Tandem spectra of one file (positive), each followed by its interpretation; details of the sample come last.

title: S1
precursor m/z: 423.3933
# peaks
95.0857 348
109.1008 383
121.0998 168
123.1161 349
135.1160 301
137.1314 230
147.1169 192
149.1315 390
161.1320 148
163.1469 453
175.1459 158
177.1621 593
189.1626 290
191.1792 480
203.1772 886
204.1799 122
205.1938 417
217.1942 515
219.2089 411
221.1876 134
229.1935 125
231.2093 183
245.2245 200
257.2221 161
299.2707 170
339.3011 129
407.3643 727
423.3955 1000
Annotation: Best ion formula, uncertain: C31H51+. Estimated probability 0.80. Retention time: 1073 s.

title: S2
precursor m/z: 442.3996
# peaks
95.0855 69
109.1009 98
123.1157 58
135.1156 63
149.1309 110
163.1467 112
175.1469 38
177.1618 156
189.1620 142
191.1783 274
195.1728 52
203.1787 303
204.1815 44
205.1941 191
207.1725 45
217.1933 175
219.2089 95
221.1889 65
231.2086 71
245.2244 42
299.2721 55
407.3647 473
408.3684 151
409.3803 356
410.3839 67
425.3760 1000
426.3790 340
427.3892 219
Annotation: Neutral losses: NH3 to 425.3760, H2O + NH3 to 407.3647. C30H52NO+; most likely C30H48O as [M+NH4]+. No structure assigned. A better scan would help confirm this. Estimated probability 0.71. Retention time: 1075 s.

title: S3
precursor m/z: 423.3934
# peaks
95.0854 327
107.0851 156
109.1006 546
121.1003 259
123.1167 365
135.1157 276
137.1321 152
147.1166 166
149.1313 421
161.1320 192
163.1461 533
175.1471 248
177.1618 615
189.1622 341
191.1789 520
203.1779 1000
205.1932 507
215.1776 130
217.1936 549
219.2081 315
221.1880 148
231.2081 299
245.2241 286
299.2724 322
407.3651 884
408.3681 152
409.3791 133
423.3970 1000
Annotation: Best ion formula, uncertain: C31H51+. Estimated probability 0.80. Retention time: 1075 s.

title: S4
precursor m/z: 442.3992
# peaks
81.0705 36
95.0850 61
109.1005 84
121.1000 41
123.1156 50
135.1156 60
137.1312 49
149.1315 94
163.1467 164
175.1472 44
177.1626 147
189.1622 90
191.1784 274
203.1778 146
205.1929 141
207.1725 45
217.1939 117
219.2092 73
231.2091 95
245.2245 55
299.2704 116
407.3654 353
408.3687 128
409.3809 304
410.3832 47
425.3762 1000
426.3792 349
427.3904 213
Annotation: C30H52NO+; most likely C30H48O as [M+NH4]+. No structure assigned. A better scan would help confirm this. Estimated probability 0.72. Retention time: 1076 s.

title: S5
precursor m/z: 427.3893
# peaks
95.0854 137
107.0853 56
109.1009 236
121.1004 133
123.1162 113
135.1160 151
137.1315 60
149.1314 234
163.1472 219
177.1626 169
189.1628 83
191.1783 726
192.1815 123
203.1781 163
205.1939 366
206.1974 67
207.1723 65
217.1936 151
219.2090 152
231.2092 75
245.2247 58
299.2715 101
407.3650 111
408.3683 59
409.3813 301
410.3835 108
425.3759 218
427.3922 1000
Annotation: Neutral losses: H2O to 409.3813. Ion formula C30H51O+; adduct and structure open. A better scan would help confirm this. Estimated probability 0.97. Retention time: 1078 s.

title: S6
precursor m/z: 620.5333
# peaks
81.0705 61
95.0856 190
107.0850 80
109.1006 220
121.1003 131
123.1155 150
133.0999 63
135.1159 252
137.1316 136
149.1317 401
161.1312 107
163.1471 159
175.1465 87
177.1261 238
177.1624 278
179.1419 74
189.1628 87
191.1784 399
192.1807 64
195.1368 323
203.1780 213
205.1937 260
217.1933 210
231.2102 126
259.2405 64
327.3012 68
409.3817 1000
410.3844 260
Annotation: Best ion formula, uncertain: C39H71O5+. The selected precursor is its M+1 isotope peak. Estimated probability 0.58. Retention time: 1078 s.

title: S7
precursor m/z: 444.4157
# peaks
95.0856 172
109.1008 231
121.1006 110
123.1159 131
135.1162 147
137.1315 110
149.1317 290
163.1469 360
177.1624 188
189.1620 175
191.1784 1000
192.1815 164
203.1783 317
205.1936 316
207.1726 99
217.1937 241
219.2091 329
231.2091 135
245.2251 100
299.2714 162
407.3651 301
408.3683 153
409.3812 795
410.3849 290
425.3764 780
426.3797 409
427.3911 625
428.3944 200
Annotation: Neutral losses: NH3 to 427.3911, H2O + NH3 to 409.3812. C30H54NO+; most likely C30H50O as [M+NH4]+. No structure assigned. Estimated probability 0.73. Retention time: 1079 s.
Structure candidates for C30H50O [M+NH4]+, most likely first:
beta-amyrin, CC1(C)CCC2(C)CCC3(C)C(=CCC4C5(C)CCC(O)C(C)(C)C5CCC43C)C2C1, p=22%
CC(C)C1=C2CCC3(C)C(CCC4C5(C)CCC(O)C(C)(C)C5CCC43C)C2(C)CC1, p=4%
other, p=74%

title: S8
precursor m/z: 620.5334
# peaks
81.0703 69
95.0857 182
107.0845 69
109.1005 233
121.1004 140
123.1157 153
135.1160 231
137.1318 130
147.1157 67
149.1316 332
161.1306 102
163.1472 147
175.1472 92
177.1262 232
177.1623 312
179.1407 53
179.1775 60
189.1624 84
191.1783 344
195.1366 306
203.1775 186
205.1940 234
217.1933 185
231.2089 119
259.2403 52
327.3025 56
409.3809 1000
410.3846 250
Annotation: Best ion formula, uncertain: C39H71O5+. The selected precursor is its M+1 isotope peak. Estimated probability 0.55. Retention time: 1080 s.

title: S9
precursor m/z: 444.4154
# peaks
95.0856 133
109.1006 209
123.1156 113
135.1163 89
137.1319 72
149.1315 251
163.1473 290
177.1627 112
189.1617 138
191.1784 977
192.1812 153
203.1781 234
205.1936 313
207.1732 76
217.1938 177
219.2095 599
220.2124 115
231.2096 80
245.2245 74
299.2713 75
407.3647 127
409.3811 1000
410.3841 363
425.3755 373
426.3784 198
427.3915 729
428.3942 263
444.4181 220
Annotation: Neutral losses: NH3 to 427.3915, H2O + NH3 to 409.3811. C30H54NO+; most likely C30H50O as [M+NH4]+. No structure assigned. Estimated probability 0.75. Retention time: 1081 s.
Structure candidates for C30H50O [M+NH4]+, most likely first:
beta-amyrin, CC1(C)CCC2(C)CCC3(C)C(=CCC4C5(C)CCC(O)C(C)(C)C5CCC43C)C2C1, p=22%
CC(C)C1=C2CCC3(C)C(CCC4C5(C)CCC(O)C(C)(C)C5CCC43C)C2(C)CC1, p=4%
other, p=74%

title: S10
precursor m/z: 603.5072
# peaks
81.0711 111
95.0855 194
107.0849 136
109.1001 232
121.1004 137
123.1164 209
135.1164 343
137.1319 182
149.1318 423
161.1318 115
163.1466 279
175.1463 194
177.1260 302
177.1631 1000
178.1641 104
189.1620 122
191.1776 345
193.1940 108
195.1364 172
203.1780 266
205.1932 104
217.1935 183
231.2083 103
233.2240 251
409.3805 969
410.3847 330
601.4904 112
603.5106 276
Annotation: Best ion formula, uncertain: C37H67N2O4+. This ion alone may not settle the call. Estimated probability 0.81. Retention time: 1081 s.

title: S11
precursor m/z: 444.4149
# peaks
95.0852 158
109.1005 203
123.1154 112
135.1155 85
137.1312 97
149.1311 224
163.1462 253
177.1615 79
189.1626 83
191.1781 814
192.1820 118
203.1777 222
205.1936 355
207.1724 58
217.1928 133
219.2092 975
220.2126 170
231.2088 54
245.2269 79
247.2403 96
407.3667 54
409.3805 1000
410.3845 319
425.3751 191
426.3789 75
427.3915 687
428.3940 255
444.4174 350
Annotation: Neutral losses: NH3 to 427.3915, H2O + NH3 to 409.3805. C30H54NO+; most likely C30H50O as [M+NH4]+. No structure assigned. Estimated probability 0.75. Retention time: 1082 s.
Structure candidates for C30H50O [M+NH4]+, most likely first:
beta-amyrin, CC1(C)CCC2(C)CCC3(C)C(=CCC4C5(C)CCC(O)C(C)(C)C5CCC43C)C2C1, p=22%
CC(C)C1=C2CCC3(C)C(CCC4C5(C)CCC(O)C(C)(C)C5CCC43C)C2(C)CC1, p=4%
other, p=74%

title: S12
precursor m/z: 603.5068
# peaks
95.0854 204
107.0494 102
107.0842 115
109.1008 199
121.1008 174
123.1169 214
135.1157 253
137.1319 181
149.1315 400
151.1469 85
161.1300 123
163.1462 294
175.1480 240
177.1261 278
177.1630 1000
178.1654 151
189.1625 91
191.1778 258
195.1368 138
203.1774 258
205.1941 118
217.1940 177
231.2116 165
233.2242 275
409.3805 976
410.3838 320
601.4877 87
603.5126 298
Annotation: Best ion formula, uncertain: C37H67N2O4+. This ion alone may not settle the call. Estimated probability 0.88. Retention time: 1083 s.

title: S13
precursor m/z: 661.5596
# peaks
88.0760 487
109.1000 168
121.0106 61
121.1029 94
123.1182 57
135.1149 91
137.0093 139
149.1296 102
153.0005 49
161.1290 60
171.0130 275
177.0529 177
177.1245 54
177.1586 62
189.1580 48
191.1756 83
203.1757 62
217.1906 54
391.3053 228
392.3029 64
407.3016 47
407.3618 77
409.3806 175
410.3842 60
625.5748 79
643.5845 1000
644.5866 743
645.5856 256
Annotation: Fragments with one fitting formula: 123.1182 C9H15+, 88.0760 C4H10NO+. No formula scored well. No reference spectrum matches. Retention time: 1083 s.

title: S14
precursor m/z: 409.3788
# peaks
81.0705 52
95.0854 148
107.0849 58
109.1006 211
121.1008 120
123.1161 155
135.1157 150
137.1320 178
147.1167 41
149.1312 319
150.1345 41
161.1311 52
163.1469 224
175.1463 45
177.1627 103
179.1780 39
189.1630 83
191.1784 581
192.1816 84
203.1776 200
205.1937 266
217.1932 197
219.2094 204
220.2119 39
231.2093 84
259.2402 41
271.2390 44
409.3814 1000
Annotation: Ion formula C30H49+; adduct and structure open. A better scan would help confirm this. Estimated probability 0.94. Retention time: 1084 s.

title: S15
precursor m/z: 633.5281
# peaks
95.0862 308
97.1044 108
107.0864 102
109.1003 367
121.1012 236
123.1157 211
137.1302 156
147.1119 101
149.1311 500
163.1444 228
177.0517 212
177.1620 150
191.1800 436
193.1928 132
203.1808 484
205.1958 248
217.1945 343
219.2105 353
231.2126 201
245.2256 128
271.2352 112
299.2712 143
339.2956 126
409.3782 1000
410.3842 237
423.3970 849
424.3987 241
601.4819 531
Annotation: Fragments with one fitting formula: 107.0864 C8H11+, 95.0862 C7H11+. No formula scored well. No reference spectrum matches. Retention time: 1084 s.

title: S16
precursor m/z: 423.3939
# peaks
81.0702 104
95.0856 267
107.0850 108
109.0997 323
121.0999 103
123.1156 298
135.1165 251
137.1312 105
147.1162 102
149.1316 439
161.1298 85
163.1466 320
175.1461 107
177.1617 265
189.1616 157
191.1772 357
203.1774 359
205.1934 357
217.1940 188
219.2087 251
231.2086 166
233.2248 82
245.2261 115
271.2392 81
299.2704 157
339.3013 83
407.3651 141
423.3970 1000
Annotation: Best ion formula, uncertain: C31H51+. A better scan would help confirm this. Estimated probability 0.78. Retention time: 1085 s.

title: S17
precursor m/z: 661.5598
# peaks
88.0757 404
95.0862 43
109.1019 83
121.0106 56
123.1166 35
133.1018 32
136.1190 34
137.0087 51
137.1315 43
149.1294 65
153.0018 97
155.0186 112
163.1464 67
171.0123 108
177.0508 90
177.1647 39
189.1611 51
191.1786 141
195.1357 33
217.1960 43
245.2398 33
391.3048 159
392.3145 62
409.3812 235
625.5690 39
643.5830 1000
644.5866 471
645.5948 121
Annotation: Fragments with one fitting formula: 109.1019 C8H13+, 88.0757 C4H10NO+. No formula scored well. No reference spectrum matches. Retention time: 1085 s.

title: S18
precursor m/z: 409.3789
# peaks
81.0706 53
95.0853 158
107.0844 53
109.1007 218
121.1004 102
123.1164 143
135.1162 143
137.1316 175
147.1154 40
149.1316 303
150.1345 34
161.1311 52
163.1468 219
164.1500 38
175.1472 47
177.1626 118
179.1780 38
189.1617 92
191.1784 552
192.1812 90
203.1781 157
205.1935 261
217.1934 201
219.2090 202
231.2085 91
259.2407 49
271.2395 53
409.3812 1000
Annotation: Ion formula C30H49+; adduct and structure open. A better scan would help confirm this. Estimated probability 0.95. Retention time: 1085 s.

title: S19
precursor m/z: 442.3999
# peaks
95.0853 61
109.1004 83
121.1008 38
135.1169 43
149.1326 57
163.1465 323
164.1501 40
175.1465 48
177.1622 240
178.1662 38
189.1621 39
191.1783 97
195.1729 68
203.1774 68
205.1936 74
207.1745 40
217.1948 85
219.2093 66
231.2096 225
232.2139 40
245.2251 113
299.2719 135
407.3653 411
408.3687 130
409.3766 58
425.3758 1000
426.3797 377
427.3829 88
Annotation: Neutral losses: NH3 to 425.3758, H2O + NH3 to 407.3653. C30H52NO+; most likely C30H48O as [M+NH4]+. No structure assigned. A better scan would help confirm this. Estimated probability 0.82. Retention time: 1088 s.

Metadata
Instrument: Maxis II q-TOF
Preparation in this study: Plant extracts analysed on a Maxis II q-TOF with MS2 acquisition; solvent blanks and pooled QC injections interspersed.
Run type: pooled QC
Study: Various plant parts
Keywords: Euphorbia, LC-MS
